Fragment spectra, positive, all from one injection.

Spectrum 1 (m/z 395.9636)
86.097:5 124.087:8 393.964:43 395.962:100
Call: Likely inorganic or metal-containing ion. This scan alone may not settle the call. tR 318 s.

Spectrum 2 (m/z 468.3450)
86.097:14[C5H12N+] 104.107:83[C5H14NO+] 124.999:19[C2H6O4P+] 166.062:5[C5H13NO3P+] 184.073:38[C5H15NO4P+] 294.279:4 325.274:28[C20H37O3+] 326.276:8 448.282:5 466.294:15 468.345:100[precursor]
Call: Likely the lipid LPC O-15:0 (C23H50NO6P, [M+H]+). tR 555 s.

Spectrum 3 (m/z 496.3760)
86.096:21[C5H12N+] 104.107:99[C5H14NO+] 105.110:7 124.999:20[C2H6O4P+] 166.062:8[C5H13NO3P+] 168.079:5[C5H15NO3P+] 184.073:47[C5H15NO4P+] 313.274:6[C19H37O3+] 331.285:4 496.376:100[precursor]
Call: Likely the lipid LPC O-17:0 (C25H54NO6P, [M+H]+). tR 653 s.

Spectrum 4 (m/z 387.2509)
355.224:80[C21H32NaO3+] 356.228:14 387.250:100[precursor]
Call: Tentative composition C22H36NaO4+. tR 808 s.

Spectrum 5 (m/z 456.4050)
85.028:49[C4H5O2+] 184.074:5 456.404:100[precursor]
Call: Ion formula C27H54NO4+; adduct and structure open. Likely class: Fatty Acyls. tR 841 s.

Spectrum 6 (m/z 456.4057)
85.028:52[C4H5O2+] 184.072:5 456.405:100[precursor]
Call: Ion formula C27H54NO4+; adduct and structure open. Likely class: Fatty Acyls. tR 843 s.

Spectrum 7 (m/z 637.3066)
83.049:4[C5H7O+] 147.117:18[C11H15+] 163.015:4[C5H8O4P+] 189.164:4[C14H21+] 239.047:9[C11H12O4P+] 260.992:4[C5H11O8P2+] 337.023:65[C11H15O8P2+] 338.027:8 393.086:53[C15H23O8P2+] 394.090:9 469.119:9 470.121:4 525.180:24[C25H35O8P2+] 526.183:6 552.275:5 581.244:28[C29H43O8P2+] 582.247:10 637.305:100[precursor]
Call: Tentative composition C33H51O8P2+. tR 903 s.
Ranked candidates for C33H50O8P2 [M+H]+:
- CC(C)(C)c1ccc(OP2(=O)OCC3(CO2)COP(=O)(Oc2ccc(C(C)(C)C)cc2C(C)(C)C)OC3)c(C(C)(C)C)c1: 0.47
- none of these: 0.53

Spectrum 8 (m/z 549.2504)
448.226:4[C31H30NO2+] 477.265:33[C31H33N4O+] 478.267:11 493.224:5 503.244:17[C32H31N4O2+] 504.248:8 505.259:12[C32H33N4O2+] 506.263:5 521.257:3 531.241:3 549.249:100[precursor]
Call: [M+H]+ of C33H32N4O4; a weak lead is C=Cc1c(C)c2cc3nc4c5c6nc(cc7[nH]c(cc1[nH]2)c(C)c7CC)C(C)=C6C(=O)OC5(O)C(=O)CCC4C3C or something close to it. Likely class: Tetrapyrroles and derivatives. tR 923 s.
Ranked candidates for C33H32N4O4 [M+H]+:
- C=Cc1c(C)c2cc3nc4c5c6nc(cc7[nH]c(cc1[nH]2)c(C)c7CC)C(C)=C6C(=O)OC5(O)C(=O)CCC4C3C: 0.35
- C=CC1=C(C)c2cc3[nH]c(c4c5[nH]c(cc6nc(cc1n2)C(C)=C6CC)c(C)c5C(=O)OC4=O)C(CCC=O)C3C (in silico): 0.04
- none of these: 0.61

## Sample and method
Organism: Iotrochota (sponge)
Sample metadata: material: frozen sponge tissue; method: C18 reversed phase, positive ESI, Bruker ImpactII Qq-TOF; setting: Solomon Islands; extract: dichloromethane-methanol (1:1)
Title: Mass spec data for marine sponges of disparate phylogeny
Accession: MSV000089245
